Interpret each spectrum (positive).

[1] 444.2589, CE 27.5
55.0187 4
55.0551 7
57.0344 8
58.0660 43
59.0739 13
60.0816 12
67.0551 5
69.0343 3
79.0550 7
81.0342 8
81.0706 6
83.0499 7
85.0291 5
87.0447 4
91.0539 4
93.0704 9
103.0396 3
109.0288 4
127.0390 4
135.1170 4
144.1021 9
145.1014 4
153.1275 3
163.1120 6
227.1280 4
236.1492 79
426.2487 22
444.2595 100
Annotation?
Ion C22H38NO8+, likely [M+H]+ of C22H37NO8; structure open. (p = 0.85).
Assigned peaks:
- 444.2595: C22H38NO8+ (precursor)
- 426.2487: C22H36NO7+ (loss of H2O)
- 236.1492: C10H22NO5+
- 227.1280: C12H19O4+
- 163.1120: C11H15O+
- 145.1014: C11H13+
- 144.1021: C7H14NO2+
- 135.1170: C10H15+
- 127.0390: C6H7O3+
- 109.0288: C6H5O2+
- 103.0396: C4H7O3+
- 93.0704: C7H9+
- 91.0539: C7H7+
- 87.0447: C4H7O2+
- 85.0291: C4H5O2+
- 83.0499: C5H7O+
- 81.0706: C6H9+
- 81.0342: C5H5O+
- 79.0550: C6H7+
- 69.0343: C4H5O+
- 67.0551: C5H7+
- 60.0816: C3H10N+
- 58.0660: C3H8N+
- 57.0344: C3H5O+
- 55.0551: C4H7+
- 55.0187: C3H3O+

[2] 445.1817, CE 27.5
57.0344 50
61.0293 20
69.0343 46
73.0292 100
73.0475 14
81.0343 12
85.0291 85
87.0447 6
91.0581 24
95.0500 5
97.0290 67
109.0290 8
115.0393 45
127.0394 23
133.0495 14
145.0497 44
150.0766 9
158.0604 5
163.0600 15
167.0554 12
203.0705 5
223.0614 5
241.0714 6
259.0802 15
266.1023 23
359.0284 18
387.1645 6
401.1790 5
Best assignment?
[M+NH4]+ of C19H25NO10; a weak lead is Vicianin, N#CC(OC1OC(COC2OCC(O)C(O)C2O)C(O)C(O)C1O)c1ccccc1 or something close to it. (p = 0.50).
Candidates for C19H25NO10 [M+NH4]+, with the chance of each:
- Vicianin, N#CC(OC1OC(COC2OCC(O)C(O)C2O)C(O)C(O)C1O)c1ccccc1: 38%
- N#CCc1ccc(OC2OC(COC3OCC(O)C(O)C3O)C(O)C(O)C2O)cc1 (in silico): 4%
- other: 58%
Assigned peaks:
- 266.1023: C13H16NO5+
- 241.0714: C11H13O6+
- 223.0614: C11H11O5+
- 203.0705: C12H11O3+
- 167.0554: C5H11O6+
- 163.0600: C6H11O5+
- 158.0604: C10H8NO+
- 150.0766: C5H12NO4+
- 145.0497: C6H9O4+
- 133.0495: C5H9O4+
- 127.0394: C6H7O3+
- 115.0393: C5H7O3+
- 109.0290: C6H5O2+
- 97.0290: C5H5O2+
- 95.0500: C6H7O+
- 87.0447: C4H7O2+
- 85.0291: C4H5O2+
- 81.0343: C5H5O+
- 73.0292: C3H5O2+
- 69.0343: C4H5O+
- 61.0293: C2H5O2+
- 57.0344: C3H5O+

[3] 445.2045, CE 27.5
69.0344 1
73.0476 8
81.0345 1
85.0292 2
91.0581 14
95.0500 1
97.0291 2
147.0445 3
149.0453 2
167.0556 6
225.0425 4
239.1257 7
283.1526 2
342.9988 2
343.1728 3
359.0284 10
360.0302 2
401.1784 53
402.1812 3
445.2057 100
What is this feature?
Tentative composition C19H34NaO10+. (p = 0.62).
Assigned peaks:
- 445.2057: C19H34NaO10+ (precursor)
- 401.1784: C17H30NaO9+ (loss of C2H4O)
- 343.1728: C15H28NaO7+
- 239.1257: C11H20NaO4+
- 167.0556: C5H11O6+
- 147.0445: C9H7O2+
- 85.0292: C4H5O2+

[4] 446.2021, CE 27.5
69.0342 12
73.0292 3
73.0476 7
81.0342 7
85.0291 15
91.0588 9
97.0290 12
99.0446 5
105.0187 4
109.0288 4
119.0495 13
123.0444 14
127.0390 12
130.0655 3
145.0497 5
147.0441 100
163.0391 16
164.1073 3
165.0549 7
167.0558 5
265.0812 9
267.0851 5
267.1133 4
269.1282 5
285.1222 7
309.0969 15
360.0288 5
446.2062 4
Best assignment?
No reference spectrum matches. No confident formula. Low-mass fragments fit 127.0390 C6H7O3+, 123.0444 C7H7O2+, 97.0290 C5H5O2+, 85.0291 C4H5O2+, 81.0342 C5H5O+, 69.0342 C4H5O+.

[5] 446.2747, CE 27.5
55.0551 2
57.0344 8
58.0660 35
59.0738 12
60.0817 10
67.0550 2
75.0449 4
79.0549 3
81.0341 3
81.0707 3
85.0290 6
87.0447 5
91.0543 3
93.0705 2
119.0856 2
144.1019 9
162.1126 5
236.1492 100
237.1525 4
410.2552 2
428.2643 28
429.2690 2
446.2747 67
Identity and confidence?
Tentative composition C22H40NO8+. (p = 0.76).
Assigned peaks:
- 446.2747: C22H40NO8+ (precursor)
- 428.2643: C22H38NO7+ (loss of H2O)
- 236.1492: C10H22NO5+
- 162.1126: C7H16NO3+
- 144.1019: C7H14NO2+
- 87.0447: C4H7O2+
- 85.0290: C4H5O2+
- 75.0449: C3H7O2+
- 60.0817: C3H10N+
- 58.0660: C3H8N+
- 57.0344: C3H5O+

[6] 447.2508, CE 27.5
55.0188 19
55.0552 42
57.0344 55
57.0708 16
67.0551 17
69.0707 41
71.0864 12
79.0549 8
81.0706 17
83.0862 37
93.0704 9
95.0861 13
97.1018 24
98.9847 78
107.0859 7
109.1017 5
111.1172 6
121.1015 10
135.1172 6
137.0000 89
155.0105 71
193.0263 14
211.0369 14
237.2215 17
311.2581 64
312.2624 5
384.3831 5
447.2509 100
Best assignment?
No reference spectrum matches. Formula candidates: C22H40O7P+ (66% of fragment height). Low-mass fragments fit 135.1172 C10H15+, 121.1015 C9H13+, 111.1172 C8H15+, 109.1017 C8H13+, 107.0859 C8H11+, 97.1018 C7H13+, 95.0861 C7H11+, 93.0704 C7H9+, 83.0862 C6H11+, 81.0706 C6H9+, 79.0549 C6H7+.

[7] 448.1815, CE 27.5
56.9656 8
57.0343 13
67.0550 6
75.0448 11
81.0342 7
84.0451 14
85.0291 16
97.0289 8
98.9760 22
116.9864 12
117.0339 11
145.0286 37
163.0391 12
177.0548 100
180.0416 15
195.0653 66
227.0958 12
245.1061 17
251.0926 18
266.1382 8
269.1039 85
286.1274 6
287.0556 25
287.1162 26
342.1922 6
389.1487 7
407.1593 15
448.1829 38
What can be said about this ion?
Tentative composition C19H30NO11+. (p = 0.84).
Assigned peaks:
- 448.1829: C19H30NO11+ (precursor)
- 342.1922: C17H28NO6+
- 287.1162: C16H17NO4+•
- 251.0926: C13H15O5+
- 245.1061: C14H15NO3+•
- 195.0653: C10H11O4+
- 180.0416: C9H8O4+•
- 177.0548: C10H9O3+
- 163.0391: C9H7O3+
- 145.0286: C9H5O2+
- 117.0339: C8H5O+
- 97.0289: C5H5O2+
- 85.0291: C4H5O2+
- 81.0342: C5H5O+
- 75.0448: C3H7O2+
- 67.0550: C5H7+
- 57.0343: C3H5O+

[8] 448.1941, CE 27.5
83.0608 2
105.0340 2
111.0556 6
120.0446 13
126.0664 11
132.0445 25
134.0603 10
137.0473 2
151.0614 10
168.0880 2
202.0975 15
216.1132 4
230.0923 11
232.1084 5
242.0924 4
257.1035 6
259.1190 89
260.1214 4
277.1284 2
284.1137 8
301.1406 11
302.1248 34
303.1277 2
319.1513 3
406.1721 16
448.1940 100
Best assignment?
[M+H]+ of C19H25N7O6; best candidate, uncertain: NC1=NC2NCC(CNc3ccc(C(=O)NC(CCC(=O)O)C(=O)O)cc3)NC2C(=O)N1. Likely class: Carboxylic acids and derivatives. (p = 0.57).
Candidates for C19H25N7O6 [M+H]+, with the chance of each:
- NC1=NC2NCC(CNc3ccc(C(=O)NC(CCC(=O)O)C(=O)O)cc3)NC2C(=O)N1: 57%
- other: 43%
Assigned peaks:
- 448.1940: C19H26N7O6+ (precursor)
- 406.1721: C18H24N5O6+ (loss of CH2N2)
- 302.1248: C14H16N5O3+
- 284.1137: C13H18NO6+
- 242.0924: C13H12N3O2+
- 232.1084: C12H14N3O2+
- 230.0923: C12H12N3O2+
- 216.1132: C12H14N3O+
- 202.0975: C11H12N3O+
- 134.0603: C8H8NO+
- 132.0445: C8H6NO+
- 126.0664: C5H8N3O+
- 120.0446: C7H6NO+
- 111.0556: C5H7N2O+

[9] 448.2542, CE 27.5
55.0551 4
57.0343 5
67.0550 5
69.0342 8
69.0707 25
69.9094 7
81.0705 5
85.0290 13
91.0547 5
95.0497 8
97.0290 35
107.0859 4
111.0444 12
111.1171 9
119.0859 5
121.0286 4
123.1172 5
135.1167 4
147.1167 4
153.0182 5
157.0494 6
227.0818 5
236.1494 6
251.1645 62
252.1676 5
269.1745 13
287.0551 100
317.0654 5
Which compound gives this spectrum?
Ion C21H38NO9+, likely [M+NH4]+ of C21H34O9; structure open. (p = 0.70).
Candidates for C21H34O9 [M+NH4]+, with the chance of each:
- CC1CC2OC(=O)C(C)C2CC2(C)C(OC3OC(CO)C(O)C(O)C3O)OCCC12: 18%
- CC1C(=O)OC2C1CCC1(C)C(OC3OC(CO)C(O)C(O)C3O)CCC(CO)C21: 3%
- other: 79%
Assigned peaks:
- 269.1745: C15H25O4+
- 251.1645: C15H23O3+
- 236.1494: C10H22NO5+
- 157.0494: C7H9O4+
- 153.0182: C7H5O4+
- 135.1167: C10H15+
- 123.1172: C9H15+
- 121.0286: C7H5O2+
- 119.0859: C9H11+
- 111.1171: C8H15+
- 111.0444: C6H7O2+
- 107.0859: C8H11+
- 97.0290: C5H5O2+
- 95.0497: C6H7O+
- 91.0547: C7H7+
- 85.0290: C4H5O2+
- 81.0705: C6H9+
- 69.0707: C5H9+
- 69.0342: C4H5O+
- 67.0550: C5H7+
- 57.0343: C3H5O+

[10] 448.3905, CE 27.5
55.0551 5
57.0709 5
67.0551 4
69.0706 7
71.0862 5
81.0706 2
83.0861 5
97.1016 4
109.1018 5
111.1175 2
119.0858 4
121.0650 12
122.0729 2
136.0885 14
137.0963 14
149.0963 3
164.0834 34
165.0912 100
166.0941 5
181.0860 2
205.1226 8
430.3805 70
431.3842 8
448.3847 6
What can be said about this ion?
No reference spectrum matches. Formula candidates: C27H50N3O2+ (83% of fragment height). If right, neutral C27H49N3O2, [M+H]+. Under C27H50N3O2+: assigned ions: 430.3805 C27H48N3O+, 205.1226 C13H17O2+, 165.0912 C10H13O2+, 137.0963 C9H13O+, 121.0650 C8H9O+, 119.0858 C9H11+, 109.1018 C8H13+, 83.0861 C6H11+, 71.0862 C5H11+, 69.0706 C5H9+, 67.0551 C5H7+, 57.0709 C4H9+, 55.0551 C4H7+. Precursor loses H2O to 430.3805.

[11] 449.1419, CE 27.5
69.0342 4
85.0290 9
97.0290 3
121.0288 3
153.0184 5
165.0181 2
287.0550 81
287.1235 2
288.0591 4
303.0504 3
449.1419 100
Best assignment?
Tentative composition C20H26NaO10+. This spectrum alone may not be enough to confirm it.

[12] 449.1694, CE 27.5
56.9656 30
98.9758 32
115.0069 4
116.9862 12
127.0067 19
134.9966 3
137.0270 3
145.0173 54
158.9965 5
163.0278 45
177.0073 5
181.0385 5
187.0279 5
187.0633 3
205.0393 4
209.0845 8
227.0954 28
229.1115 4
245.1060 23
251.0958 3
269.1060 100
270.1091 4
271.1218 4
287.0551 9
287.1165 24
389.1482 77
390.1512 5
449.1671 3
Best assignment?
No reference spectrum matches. No confident formula. Precursor loses C2H4O2 to 389.1482, C6H10O5 to 287.1165, C6H12O6 to 269.1060.

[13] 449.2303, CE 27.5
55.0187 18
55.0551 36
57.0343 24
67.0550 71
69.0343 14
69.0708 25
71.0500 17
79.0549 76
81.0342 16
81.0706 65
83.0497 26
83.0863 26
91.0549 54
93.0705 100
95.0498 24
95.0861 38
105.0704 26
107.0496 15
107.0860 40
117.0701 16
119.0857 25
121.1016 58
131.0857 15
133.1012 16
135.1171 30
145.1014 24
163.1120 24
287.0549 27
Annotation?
A weak lead: LPA 18:3;O, C21H37O8P, [M+H]+. (p = 0.72).
Assigned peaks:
- 163.1120: C11H15O+
- 145.1014: C11H13+
- 135.1171: C10H15+
- 133.1012: C10H13+
- 131.0857: C10H11+
- 121.1016: C9H13+
- 119.0857: C9H11+
- 117.0701: C9H9+
- 107.0860: C8H11+
- 107.0496: C7H7O+
- 105.0704: C8H9+
- 95.0861: C7H11+
- 95.0498: C6H7O+
- 93.0705: C7H9+
- 91.0549: C7H7+
- 83.0863: C6H11+
- 83.0497: C5H7O+
- 81.0706: C6H9+
- 81.0342: C5H5O+
- 79.0549: C6H7+
- 71.0500: C4H7O+
- 69.0708: C5H9+
- 69.0343: C4H5O+
- 67.0550: C5H7+
- 57.0343: C3H5O+
- 55.0551: C4H7+
- 55.0187: C3H3O+

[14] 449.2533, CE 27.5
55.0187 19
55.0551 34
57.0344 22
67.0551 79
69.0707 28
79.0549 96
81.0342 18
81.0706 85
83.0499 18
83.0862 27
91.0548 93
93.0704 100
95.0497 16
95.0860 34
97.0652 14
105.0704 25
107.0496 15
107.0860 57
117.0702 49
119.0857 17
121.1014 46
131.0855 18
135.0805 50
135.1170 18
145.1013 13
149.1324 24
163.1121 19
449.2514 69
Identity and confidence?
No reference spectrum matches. Formula candidates: C25H37O7+ (78% of fragment height). If right, neutral C25H36O7, [M+H]+. Under C25H37O7+: assigned ions: 163.1121 C11H15O+, 149.1324 C11H17+, 145.1013 C11H13+, 135.1170 C10H15+, 135.0805 C9H11O+, 131.0855 C10H11+, 121.1014 C9H13+, 119.0857 C9H11+, 117.0702 C9H9+, 107.0860 C8H11+, 107.0496 C7H7O+, 105.0704 C8H9+, 97.0652 C6H9O+, 95.0860 C7H11+, 95.0497 C6H7O+, 93.0704 C7H9+, 91.0548 C7H7+, 83.0862 C6H11+, 83.0499 C5H7O+, 81.0706 C6H9+, 81.0342 C5H5O+, 79.0549 C6H7+, 69.0707 C5H9+, 67.0551 C5H7+, 57.0344 C3H5O+, 55.0551 C4H7+, 55.0187 C3H3O+.

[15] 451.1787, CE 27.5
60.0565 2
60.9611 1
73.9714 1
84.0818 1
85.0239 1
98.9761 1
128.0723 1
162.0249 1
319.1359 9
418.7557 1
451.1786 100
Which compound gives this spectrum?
Tentative composition C17H32NaO12+.

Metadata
Species named by the depositors: Lygodium japonicum
Mass spectrometer: Q Exactive
Dataset: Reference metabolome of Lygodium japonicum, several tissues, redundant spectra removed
